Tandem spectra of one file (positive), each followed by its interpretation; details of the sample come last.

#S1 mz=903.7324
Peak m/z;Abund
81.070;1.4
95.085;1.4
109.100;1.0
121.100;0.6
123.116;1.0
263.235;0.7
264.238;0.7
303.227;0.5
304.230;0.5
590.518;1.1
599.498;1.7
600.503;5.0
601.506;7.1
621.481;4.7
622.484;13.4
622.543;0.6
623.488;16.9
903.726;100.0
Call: Small ions: 95.085 C7H11+, 81.070 C6H9+. No confident formula. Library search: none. It comes off at 861 s. Collision energy 27.

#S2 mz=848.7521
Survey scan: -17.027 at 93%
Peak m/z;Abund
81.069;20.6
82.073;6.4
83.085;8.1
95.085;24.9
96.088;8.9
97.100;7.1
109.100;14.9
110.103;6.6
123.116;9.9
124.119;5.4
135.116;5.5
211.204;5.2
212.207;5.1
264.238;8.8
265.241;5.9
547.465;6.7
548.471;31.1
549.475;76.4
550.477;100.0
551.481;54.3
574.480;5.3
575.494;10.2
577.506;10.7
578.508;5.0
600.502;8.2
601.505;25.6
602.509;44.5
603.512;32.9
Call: Ion formula probably C53H100NO6+. The selected precursor is its M+2 isotope peak. It comes off at 861 s. Collision energy 27.

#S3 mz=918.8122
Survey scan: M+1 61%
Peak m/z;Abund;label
81.069;17.8;C6H9+
83.085;10.0;C6H11+
95.085;26.4;C7H11+
97.101;14.1;C7H13+
109.101;18.8;C8H13+
111.116;7.6;C8H15+
121.100;13.7;C9H13+
123.116;10.7;C9H15+
135.116;12.8;C10H15+
147.116;6.0;C11H15+
149.132;8.6;C11H17+
163.147;8.3;C12H19+
245.225;10.2;C18H29+
261.219;10.6;C18H29O+
263.235;10.1;C18H31O+
265.251;18.3;C18H33O+
279.230;12.3;C18H31O2+
337.271;8.0;C21H37O3+
339.287;17.7;C21H39O3+
477.391;13.3;C30H53O4+
493.385;16.1;C30H53O5+
599.500;11.6;
601.515;42.5;C39H69O4+
603.530;100.0;C39H71O4+
605.546;49.8;C39H73O4+
617.510;46.0;C39H69O5+
619.525;84.7;C39H71O5+
621.541;8.1;C39H73O5+
Call: Ion formula probably C57H108NO7+. It comes off at 862 s. Collision energy 27.

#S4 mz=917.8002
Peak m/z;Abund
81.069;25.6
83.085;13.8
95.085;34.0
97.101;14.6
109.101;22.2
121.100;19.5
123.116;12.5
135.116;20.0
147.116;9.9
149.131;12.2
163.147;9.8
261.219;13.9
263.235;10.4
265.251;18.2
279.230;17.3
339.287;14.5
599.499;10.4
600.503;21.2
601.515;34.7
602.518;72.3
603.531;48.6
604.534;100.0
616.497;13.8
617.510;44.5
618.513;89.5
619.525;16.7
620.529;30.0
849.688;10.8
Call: Ion formula probably C57H106NO7+. It comes off at 862 s. Collision energy 27.

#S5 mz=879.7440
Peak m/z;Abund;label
81.069;37.9;C6H9+
83.085;16.5;C6H11+
95.085;47.0;C7H11+
97.100;29.0;C7H13+
109.100;33.2;C8H13+
121.100;16.4;C9H13+
123.116;20.4;C9H15+
135.116;20.4;C10H15+
149.131;19.9;C11H17+
163.147;16.7;C12H19+
261.219;17.6;C18H29O+
279.230;18.4;C18H31O2+
337.271;18.8;C21H37O3+
543.475;21.8;C36H63O3+
562.488;23.4;
563.499;30.6;C36H67O4+
564.502;68.2;
566.518;61.5;
577.514;19.3;C37H69O4+
578.521;51.5;
580.499;25.3;
592.498;22.1;
597.485;22.5;C39H65O4+
599.498;79.3;C39H67O4+
605.512;27.2;C38H69O5+
606.513;52.7;
620.530;16.7;
879.735;100.0;C57H99O6+ precursor
Call: Ion formula probably C57H99O6+. The spectrum may be mixed. It comes off at 863 s. Collision energy 27.

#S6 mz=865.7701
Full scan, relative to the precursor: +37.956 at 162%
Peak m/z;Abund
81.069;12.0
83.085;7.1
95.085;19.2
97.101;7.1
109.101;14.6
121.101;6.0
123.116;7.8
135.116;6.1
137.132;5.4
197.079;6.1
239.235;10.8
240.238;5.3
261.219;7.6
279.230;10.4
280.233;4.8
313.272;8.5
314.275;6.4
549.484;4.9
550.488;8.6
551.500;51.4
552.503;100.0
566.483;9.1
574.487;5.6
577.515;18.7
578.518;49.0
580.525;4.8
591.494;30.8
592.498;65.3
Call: Ion formula probably C53H102NO7+. It comes off at 864 s. Collision energy 27.

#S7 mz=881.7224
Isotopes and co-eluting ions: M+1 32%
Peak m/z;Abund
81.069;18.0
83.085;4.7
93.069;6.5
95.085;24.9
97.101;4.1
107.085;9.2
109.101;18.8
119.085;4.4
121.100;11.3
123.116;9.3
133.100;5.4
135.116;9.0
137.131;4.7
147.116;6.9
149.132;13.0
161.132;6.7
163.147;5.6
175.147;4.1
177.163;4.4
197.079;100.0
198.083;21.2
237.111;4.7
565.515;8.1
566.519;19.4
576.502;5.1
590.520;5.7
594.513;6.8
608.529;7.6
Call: Small ions: 107.085 C8H11+, 95.085 C7H11+, 93.069 C7H9+, 81.069 C6H9+. No confident formula. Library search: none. It comes off at 864 s. Collision energy 27.

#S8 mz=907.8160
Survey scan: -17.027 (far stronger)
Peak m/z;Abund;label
80.049;11.5;C5H6N+
81.070;16.1;C6H9+
83.085;14.2;C6H11+
95.085;23.2;C7H11+
97.101;17.2;C7H13+
109.101;16.9;C8H13+
111.116;8.3;C8H15+
121.101;12.3;C9H13+
123.116;10.7;C9H15+
135.116;8.0;C10H15+
245.224;10.4;C18H29+
263.235;10.5;C18H31O+
265.250;9.4;C18H33O+
327.287;9.1;C20H39O3+
339.288;8.5;C21H39O3+
465.390;8.2;
578.518;9.1;
589.516;12.2;
590.519;27.1;
591.531;49.3;
592.535;100.0;
601.516;13.6;C34H69N2O6+
602.518;28.8;
607.526;19.5;
608.529;39.9;
619.525;23.0;
620.529;45.9;
634.545;10.8;
Call: Ion formula probably C55H107N2O7+. Another ion of the same compound would help confirm this. It comes off at 865 s. Collision energy 27.

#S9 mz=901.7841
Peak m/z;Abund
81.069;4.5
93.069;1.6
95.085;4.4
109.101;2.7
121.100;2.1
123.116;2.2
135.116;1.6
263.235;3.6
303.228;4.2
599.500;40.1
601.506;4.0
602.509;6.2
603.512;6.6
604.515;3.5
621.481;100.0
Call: Ion formula probably C57H105O7+. Another ion of the same compound would help confirm this. The spectrum may be mixed. It comes off at 865 s. Collision energy 27.

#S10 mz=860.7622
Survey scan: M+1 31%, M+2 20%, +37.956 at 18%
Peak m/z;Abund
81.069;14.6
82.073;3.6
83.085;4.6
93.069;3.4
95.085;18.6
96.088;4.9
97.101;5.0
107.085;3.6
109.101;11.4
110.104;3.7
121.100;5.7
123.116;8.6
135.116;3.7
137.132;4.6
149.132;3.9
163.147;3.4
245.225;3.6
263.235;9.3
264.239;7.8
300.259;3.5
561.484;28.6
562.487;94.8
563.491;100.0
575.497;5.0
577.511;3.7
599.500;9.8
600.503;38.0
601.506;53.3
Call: Ion formula probably C54H100NO6+. The selected precursor is its M+2 isotope peak. It comes off at 865 s. Collision energy 27.

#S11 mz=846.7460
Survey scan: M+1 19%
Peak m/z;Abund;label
81.070;15.2;C6H9+
83.085;4.8;C6H11+
95.085;21.2;C7H11+
96.088;6.2;
97.101;6.1;C7H13+
109.101;12.8;C8H13+
110.104;4.1;
121.101;6.9;C9H13+
123.116;10.5;C9H15+
135.116;5.3;C10H15+
137.132;4.9;C10H17+
211.204;6.0;C14H27O+
263.235;8.9;C18H31O+
264.239;8.8;
546.457;5.8;
547.468;35.9;C35H63O4+
548.472;95.8;
549.475;100.0;
572.472;5.7;
573.476;10.2;
575.496;5.9;C37H67O4+
576.503;9.1;
577.507;10.8;
599.499;8.3;
600.503;34.3;
601.507;50.6;
602.519;6.3;
603.522;9.7;
Call: The ion is C53H100NO6+. Class: Glycerolipids. This scan alone may not settle the call. It comes off at 867 s. Collision energy 27.

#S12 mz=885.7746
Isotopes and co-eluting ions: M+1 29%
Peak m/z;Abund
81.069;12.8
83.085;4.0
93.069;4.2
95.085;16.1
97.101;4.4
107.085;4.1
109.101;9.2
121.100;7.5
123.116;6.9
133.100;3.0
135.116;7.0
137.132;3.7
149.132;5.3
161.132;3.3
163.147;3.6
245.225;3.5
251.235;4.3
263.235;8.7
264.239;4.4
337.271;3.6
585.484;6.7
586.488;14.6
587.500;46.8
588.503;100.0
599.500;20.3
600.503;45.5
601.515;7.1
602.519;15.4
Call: Small ions: 109.101 C8H13+, 95.085 C7H11+, 81.069 C6H9+. No confident formula. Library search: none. It comes off at 867 s. Collision energy 27.

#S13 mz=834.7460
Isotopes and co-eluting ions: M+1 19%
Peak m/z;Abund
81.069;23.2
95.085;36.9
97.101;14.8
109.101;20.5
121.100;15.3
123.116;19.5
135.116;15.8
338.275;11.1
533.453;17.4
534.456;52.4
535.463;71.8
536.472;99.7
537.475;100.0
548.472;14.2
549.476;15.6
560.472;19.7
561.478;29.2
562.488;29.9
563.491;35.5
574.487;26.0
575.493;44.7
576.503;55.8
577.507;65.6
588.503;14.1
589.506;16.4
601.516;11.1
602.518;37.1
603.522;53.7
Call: Ion formula probably C52H98NO6+. The selected precursor is its M+2 isotope peak. It comes off at 868 s. Collision energy 27.

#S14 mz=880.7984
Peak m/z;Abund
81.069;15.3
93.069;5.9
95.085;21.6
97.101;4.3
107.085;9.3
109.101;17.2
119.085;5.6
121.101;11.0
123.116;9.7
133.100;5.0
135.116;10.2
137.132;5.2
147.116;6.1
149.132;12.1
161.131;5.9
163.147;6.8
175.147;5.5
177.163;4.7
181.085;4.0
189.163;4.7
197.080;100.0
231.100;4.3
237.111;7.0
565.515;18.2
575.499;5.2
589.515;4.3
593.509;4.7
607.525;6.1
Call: Small ions: 109.101 C8H13+, 95.085 C7H11+, 93.069 C7H9+, 81.069 C6H9+. No confident formula. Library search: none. The spectrum may be mixed. It comes off at 868 s. Collision energy 27.

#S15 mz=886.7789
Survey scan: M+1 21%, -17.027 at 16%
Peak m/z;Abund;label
81.070;18.3;C6H9+
83.085;7.3;C6H11+
93.069;6.2;C7H9+
95.085;23.2;C7H11+
96.088;5.3;
97.101;7.2;C7H13+
107.085;5.5;C8H11+
109.101;13.9;C8H13+
121.100;11.5;C9H13+
123.116;9.4;C9H15+
135.116;10.4;C10H15+
149.132;7.4;C11H17+
251.236;5.4;C17H31O+
263.235;10.4;C18H31O+
264.239;7.3;
275.199;19.1;C18H27O2+
331.225;7.0;C21H31O3+
577.515;11.9;C37H69O4+
586.488;13.4;
587.500;32.6;C38H67O4+
588.503;92.3;
589.507;100.0;
599.500;13.2;C39H67O4+
600.503;39.7;
601.508;56.1;
602.519;13.5;
603.522;17.7;
613.478;6.2;
Call: Ion formula probably C56H104NO6+. Another ion of the same compound would help confirm this. It comes off at 868 s. Collision energy 27.

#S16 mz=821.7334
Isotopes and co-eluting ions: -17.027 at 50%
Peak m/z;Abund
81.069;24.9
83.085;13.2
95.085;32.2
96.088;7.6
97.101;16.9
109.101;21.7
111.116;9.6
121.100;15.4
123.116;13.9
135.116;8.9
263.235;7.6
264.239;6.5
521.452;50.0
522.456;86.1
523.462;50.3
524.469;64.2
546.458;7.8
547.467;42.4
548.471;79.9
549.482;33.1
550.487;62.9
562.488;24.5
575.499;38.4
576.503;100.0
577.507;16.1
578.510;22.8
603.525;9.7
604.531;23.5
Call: Ion formula probably C51H98NO6+. The selected precursor is its M+1 isotope peak. It comes off at 868 s. Collision energy 27.

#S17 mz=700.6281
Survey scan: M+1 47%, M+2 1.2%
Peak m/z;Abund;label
89.005;13.8;C3H5OS+
115.021;30.7;C5H7OS+
143.015;100.0;C6H7O2S+
161.026;8.5;C6H9O3S+
413.307;7.8;
Call: Ion formula probably C42H86NO4S+. Another ion of the same compound would help confirm this. It comes off at 869 s. Collision energy 27.

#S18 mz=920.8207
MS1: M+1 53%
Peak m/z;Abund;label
81.069;16.1;C6H9+
83.085;10.8;C6H11+
95.085;23.7;C7H11+
97.101;14.7;C7H13+
109.101;17.7;C8H13+
111.116;7.4;C8H15+
121.100;10.6;C9H13+
123.116;10.2;C9H15+
135.116;9.4;C10H15+
245.225;10.8;C18H29+
263.235;10.8;C18H31O+
265.251;11.1;C18H33O+
339.287;10.2;C21H39O3+
341.303;8.5;C21H41O3+
479.405;8.0;C30H55O4+
495.400;8.2;
577.515;14.0;C37H69O4+
601.515;27.0;
603.529;31.2;C39H71O4+
604.534;14.4;
605.545;100.0;C39H73O4+
606.550;10.5;
607.556;16.6;
618.513;8.1;
619.525;70.5;C39H71O5+
620.529;14.2;
621.539;52.5;C39H73O5+
647.556;13.8;C41H75O5+
Call: Ion formula probably C57H110NO7+. It comes off at 869 s. Collision energy 27.

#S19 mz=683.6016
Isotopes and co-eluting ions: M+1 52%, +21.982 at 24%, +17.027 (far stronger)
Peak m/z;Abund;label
89.005;20.6;C3H5OS+
115.021;36.8;C5H7OS+
143.015;100.0;C6H7O2S+
161.026;6.6;C6H9O3S+
413.306;2.0;
Call: C42H83O4S+; most likely C42H82O4S as [M+H]+. No structure assigned. It comes off at 870 s. Collision energy 27.
Candidates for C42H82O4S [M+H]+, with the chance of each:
- 45% octadecyl 3-(3-octadecoxy-3-oxopropyl)sulfanylpropanoate, CCCCCCCCCCCCCCCCCCOC(=O)CCSCCC(=O)OCCCCCCCCCCCCCCCCCC
- 4% CC(C)CCCCCCCCCCCCCCCOC(=O)CCSCCC(=O)OCCCCCCCCCCCCCCCC(C)C
- 51% not listed

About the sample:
Sample origin: Helicoverpa armigera
MS platform: Thermo Fusion Tribrid Orbitrap
This injection: treatment: artificial diet with rCanPI-7 protease inhibitor; medium: artificial diet; time: late response (48 h); material: whole larvae; method: positive mode; chromatography: Reversed phase; ACQUITY UPLC HSS T3 (100 x 2.1mm,1.8um)
Data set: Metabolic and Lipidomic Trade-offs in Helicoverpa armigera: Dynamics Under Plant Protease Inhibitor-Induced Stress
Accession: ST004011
